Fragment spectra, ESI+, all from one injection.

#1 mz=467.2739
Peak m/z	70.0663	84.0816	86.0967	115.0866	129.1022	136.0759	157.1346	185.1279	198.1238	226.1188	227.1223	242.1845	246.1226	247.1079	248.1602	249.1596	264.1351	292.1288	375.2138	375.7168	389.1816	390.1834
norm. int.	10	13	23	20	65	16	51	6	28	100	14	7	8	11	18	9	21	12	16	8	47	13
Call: Fragments with one fitting formula: 136.0759 C8H10NO+, 115.0866 C5H11N2O+, 86.0967 C5H12N+, 84.0816 C5H10N+. Commonly read as 136.0759 (tyrosine immonium), 86.0967 (leucine or isoleucine immonium), though other structures fit. RT 3.6 min.

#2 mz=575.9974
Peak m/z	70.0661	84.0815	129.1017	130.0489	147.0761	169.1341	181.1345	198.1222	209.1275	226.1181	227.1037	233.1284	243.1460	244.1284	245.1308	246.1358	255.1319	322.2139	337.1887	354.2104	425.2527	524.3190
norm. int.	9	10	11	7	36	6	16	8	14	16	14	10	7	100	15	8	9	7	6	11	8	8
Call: Fragments with one fitting formula: 169.1341 C9H17N2O+, 147.0761 C5H11N2O3+, 84.0815 C5H10N+. RT 3.6 min.

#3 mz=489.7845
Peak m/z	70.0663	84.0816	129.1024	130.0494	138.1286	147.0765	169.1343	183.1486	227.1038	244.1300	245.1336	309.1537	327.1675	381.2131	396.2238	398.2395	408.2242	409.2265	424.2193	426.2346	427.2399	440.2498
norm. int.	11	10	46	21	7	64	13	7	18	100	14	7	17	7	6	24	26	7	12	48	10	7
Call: Fragments with one fitting formula: 169.1343 C9H17N2O+, 147.0765 C5H11N2O3+, 138.1286 C9H16N+, 130.0494 C5H8NO3+, 129.1024 C6H13N2O+, 84.0816 C5H10N+. RT 3.7 min.

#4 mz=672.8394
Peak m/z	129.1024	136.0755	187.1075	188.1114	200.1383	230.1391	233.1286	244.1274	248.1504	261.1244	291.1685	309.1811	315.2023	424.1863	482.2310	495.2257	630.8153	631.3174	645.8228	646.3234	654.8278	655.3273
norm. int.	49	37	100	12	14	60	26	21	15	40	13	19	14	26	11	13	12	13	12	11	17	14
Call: Losses from the precursor: H2O to 654.8278. Fragments with one fitting formula: 129.1024 C6H13N2O+. RT 3.7 min.

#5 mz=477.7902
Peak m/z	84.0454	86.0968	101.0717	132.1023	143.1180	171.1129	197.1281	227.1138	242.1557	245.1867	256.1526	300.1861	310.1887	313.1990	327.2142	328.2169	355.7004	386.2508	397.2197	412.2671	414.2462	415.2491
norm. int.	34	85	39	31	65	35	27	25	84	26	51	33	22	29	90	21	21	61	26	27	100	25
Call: Fragments with one fitting formula: 143.1180 C7H15N2O+, 132.1023 C6H14NO2+, 101.0717 C4H9N2O+, 86.0968 C5H12N+. Commonly read as 86.0968 (leucine or isoleucine immonium), though other structures fit. RT 3.7 min.

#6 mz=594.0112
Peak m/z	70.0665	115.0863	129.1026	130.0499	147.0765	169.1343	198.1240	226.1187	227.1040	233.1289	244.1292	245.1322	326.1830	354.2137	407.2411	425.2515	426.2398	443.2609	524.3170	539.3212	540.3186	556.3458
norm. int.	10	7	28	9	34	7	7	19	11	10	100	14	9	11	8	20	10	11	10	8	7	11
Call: Fragments with one fitting formula: 169.1343 C9H17N2O+, 147.0765 C5H11N2O3+, 130.0499 C5H8NO3+, 129.1026 C6H13N2O+, 115.0863 C5H11N2O+. RT 3.6 min.

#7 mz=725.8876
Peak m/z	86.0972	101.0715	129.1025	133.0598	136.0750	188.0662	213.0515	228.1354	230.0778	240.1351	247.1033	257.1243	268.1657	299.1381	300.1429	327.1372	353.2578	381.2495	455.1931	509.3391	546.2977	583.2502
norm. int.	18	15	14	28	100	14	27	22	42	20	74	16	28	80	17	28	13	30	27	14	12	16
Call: Fragments with one fitting formula: 129.1025 C6H13N2O+, 101.0715 C4H9N2O+, 86.0972 C5H12N+. Commonly read as 86.0972 (leucine or isoleucine immonium), though other structures fit. RT 3.6 min.

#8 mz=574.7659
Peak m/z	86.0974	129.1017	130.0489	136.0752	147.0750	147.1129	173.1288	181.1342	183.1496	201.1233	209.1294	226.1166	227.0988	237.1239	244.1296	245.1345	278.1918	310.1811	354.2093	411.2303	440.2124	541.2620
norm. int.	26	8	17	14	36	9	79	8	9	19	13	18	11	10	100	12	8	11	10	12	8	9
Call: Fragments with one fitting formula: 173.1288 C8H17N2O2+, 147.1129 C6H15N2O2+. RT 3.5 min.

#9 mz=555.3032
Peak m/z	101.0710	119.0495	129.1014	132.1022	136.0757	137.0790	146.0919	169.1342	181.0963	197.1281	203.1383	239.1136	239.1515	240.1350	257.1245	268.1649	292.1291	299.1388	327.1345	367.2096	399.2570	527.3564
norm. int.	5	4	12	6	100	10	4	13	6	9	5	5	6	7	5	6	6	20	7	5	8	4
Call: Fragments with one fitting formula: 169.1342 C9H17N2O+, 132.1022 C6H14NO2+. RT 3.5 min.

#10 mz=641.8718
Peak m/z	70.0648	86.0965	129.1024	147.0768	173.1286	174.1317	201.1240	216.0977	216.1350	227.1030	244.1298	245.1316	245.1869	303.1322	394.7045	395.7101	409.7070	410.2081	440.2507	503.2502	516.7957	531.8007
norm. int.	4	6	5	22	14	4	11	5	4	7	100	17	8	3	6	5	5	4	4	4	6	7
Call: Fragments with one fitting formula: 147.0768 C5H11N2O3+, 129.1024 C6H13N2O+, 86.0965 C5H12N+. RT 3.7 min.

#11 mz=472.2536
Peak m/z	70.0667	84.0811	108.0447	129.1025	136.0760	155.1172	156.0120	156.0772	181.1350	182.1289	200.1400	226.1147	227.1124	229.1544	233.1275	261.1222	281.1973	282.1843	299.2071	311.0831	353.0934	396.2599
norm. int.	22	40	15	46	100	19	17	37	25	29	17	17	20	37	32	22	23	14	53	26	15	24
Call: Fragments with one fitting formula: 136.0760 C8H10NO+, 129.1025 C6H13N2O+, 108.0447 C6H6NO+, 84.0811 C5H10N+. Commonly read as 136.0760 (tyrosine immonium), 84.0811 (lysine or pipecolate immonium), though other structures fit. RT 3.6 min.

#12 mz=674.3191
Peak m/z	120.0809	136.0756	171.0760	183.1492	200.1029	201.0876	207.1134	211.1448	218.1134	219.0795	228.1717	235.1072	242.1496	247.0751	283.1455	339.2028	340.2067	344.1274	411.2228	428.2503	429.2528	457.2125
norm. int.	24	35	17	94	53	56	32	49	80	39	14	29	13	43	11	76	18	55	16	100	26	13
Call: Fragments with one fitting formula: 171.0760 C7H11N2O3+, 120.0809 C8H10N+. Commonly read as 120.0809 (phenylalanine immonium), though other structures fit. RT 3.5 min.

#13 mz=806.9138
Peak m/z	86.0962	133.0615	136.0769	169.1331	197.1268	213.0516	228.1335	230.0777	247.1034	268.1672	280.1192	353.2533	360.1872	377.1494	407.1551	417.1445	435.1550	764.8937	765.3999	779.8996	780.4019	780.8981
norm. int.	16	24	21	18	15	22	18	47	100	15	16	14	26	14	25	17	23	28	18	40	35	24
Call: Fragments with one fitting formula: 86.0962 C5H12N+. Commonly read as 86.0962 (leucine or isoleucine immonium), though other structures fit. RT 3.6 min.

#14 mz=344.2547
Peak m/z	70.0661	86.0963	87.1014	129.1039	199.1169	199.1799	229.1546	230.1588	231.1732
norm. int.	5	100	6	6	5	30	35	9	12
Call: Likely formula C17H33N3O4 ([M+H]+, ion C17H34N3O4+). RT 3.5 min.
Peak formulas, by exact mass: 70.0661: C4H8N+; 86.0963: C5H12N+; 199.1799: C11H23N2O+; 229.1546: C11H21N2O3+; 231.1732: C14H21N3+•
Possible structures for C17H33N3O4 [M+H]+ (probability): Leu-Leu-Val, CC(C)CC(N)C(=O)NC(CC(C)C)C(=O)NC(C(=O)O)C(C)C (0.08); Ile-Leu-Val, CCC(C)C(N)C(=O)NC(CC(C)C)C(=O)NC(C(=O)O)C(C)C (0.04); something else (0.88)

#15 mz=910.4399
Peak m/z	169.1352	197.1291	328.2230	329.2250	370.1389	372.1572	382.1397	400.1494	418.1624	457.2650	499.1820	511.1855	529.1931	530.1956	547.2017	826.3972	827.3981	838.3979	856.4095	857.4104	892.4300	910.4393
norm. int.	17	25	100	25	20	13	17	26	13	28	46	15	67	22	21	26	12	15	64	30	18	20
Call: Losses from the precursor: H2O to 892.4300, 3 H2O to 856.4095. RT 3.7 min.

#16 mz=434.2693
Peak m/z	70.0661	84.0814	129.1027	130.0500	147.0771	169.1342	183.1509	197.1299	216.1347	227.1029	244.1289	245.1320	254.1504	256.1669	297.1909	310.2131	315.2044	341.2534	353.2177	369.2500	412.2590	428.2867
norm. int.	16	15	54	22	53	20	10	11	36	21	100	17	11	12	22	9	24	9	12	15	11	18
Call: Fragments with one fitting formula: 169.1342 C9H17N2O+, 147.0771 C5H11N2O3+, 130.0500 C5H8NO3+, 129.1027 C6H13N2O+, 84.0814 C5H10N+. Commonly read as 84.0814 (lysine or pipecolate immonium), though other structures fit. RT 3.4 min.

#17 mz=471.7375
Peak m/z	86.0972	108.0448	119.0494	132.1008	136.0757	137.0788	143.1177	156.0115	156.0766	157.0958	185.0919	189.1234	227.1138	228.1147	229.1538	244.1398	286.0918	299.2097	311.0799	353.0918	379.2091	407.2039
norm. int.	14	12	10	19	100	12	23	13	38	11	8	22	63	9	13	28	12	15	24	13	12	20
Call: Fragments with one fitting formula: 156.0766 C6H10N3O2+, 108.0448 C6H6NO+, 86.0972 C5H12N+. RT 3.6 min.

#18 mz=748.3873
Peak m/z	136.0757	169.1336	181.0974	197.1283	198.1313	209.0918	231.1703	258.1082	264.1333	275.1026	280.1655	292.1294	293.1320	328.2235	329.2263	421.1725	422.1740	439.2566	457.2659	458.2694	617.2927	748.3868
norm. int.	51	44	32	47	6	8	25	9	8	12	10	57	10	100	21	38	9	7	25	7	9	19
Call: [M+H]+ of C35H53N7O11; a weak lead is CC(C)CC(NC(=O)C(NC(=O)C1CCCN1C(=O)C(CCC(=O)O)NC(=O)C(CCC(N)=O)NC(=O)C(N)Cc1ccc(O)cc1)C(C)C)C(=O)O or something close to it. RT 3.7 min.
Peak formulas, by exact mass: 136.0757: C8H10NO+; 169.1336: C9H17N2O+; 181.0974: C9H13N2O2+; 197.1283: C10H17N2O2+; 209.0918: C10H13N2O3+; 231.1703: C11H23N2O3+; 258.1082: C10H16N3O5+; 275.1026: C14H15N2O4+; 280.1655: C14H22N3O3+; 292.1294: C14H18N3O4+; 617.2927: C29H41N6O9+; 748.3868: C35H54N7O11+ precursor
Possible structures for C35H53N7O11 [M+H]+ (probability): CC(C)CC(NC(=O)C(NC(=O)C1CCCN1C(=O)C(CCC(=O)O)NC(=O)C(CCC(N)=O)NC(=O)C(N)Cc1ccc(O)cc1)C(C)C)C(=O)O (0.52); something else (0.48)

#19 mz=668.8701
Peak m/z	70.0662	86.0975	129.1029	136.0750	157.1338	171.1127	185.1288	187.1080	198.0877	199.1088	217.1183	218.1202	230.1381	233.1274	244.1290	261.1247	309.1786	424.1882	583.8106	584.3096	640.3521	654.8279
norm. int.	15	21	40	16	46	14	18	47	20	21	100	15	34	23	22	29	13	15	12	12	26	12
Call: Fragments with one fitting formula: 157.1338 C8H17N2O+, 129.1029 C6H13N2O+. RT 3.7 min.

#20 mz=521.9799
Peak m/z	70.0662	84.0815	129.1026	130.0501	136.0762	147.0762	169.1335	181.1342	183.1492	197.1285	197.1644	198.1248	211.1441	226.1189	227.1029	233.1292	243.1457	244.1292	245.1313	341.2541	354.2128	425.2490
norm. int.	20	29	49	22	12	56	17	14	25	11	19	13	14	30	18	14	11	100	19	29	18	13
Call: Fragments with one fitting formula: 147.0762 C5H11N2O3+, 136.0762 C8H10NO+, 130.0501 C5H8NO3+, 129.1026 C6H13N2O+, 84.0815 C5H10N+. Commonly read as 84.0815 (lysine or pipecolate immonium), though other structures fit. RT 3.6 min.

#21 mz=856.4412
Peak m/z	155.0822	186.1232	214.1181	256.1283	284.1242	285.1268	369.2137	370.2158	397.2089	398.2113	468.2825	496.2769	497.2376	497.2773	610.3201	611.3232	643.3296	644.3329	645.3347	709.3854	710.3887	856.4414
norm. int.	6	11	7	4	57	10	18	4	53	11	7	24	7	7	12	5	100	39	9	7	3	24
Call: Likely formula C37H61N9O14 ([M+H]+, ion C37H62N9O14+). RT 3.5 min.
Peak formulas, by exact mass: 155.0822: C7H11N2O2+; 186.1232: C8H16N3O2+; 284.1242: C12H18N3O5+; 709.3854: C31H57N4O14+; 856.4414: C37H62N9O14+ precursor
Possible structures for C37H61N9O14 [M+H]+ (probability): CCC(C)C(NC(=O)C(CCC(=O)O)NC(=O)CNC(=O)C1CCCN1C(=O)C(NC(=O)C(N)CC(N)=O)C(C)C)C(=O)NC(C(=O)NC(CCC(=O)O)C(=O)O)C(C)C (in silico) (0.07); CC(C)CC(NC(=O)C(CCC(=O)O)NC(=O)CNC(=O)C1CCCN1C(=O)C(NC(=O)C(N)CC(N)=O)C(C)C)C(=O)NC(C(=O)NC(CCC(=O)O)C(=O)O)C(C)C (in silico) (0.04); something else (0.89)

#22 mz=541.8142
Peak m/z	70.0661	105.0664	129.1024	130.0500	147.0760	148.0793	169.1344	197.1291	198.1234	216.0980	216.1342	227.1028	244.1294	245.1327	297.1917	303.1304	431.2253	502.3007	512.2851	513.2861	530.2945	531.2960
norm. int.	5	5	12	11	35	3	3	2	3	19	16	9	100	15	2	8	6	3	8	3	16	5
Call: Fragments with one fitting formula: 147.0760 C5H11N2O3+, 130.0500 C5H8NO3+, 129.1024 C6H13N2O+, 105.0664 C3H9N2O2+. RT 3.5 min.

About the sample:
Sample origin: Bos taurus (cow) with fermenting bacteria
Instrument: maXis
This injection: extract: ethanol-water (19:1); method: C18 reverse phase, positive ESI, maXis Impact; brand: Kroger; material: yogurt
Data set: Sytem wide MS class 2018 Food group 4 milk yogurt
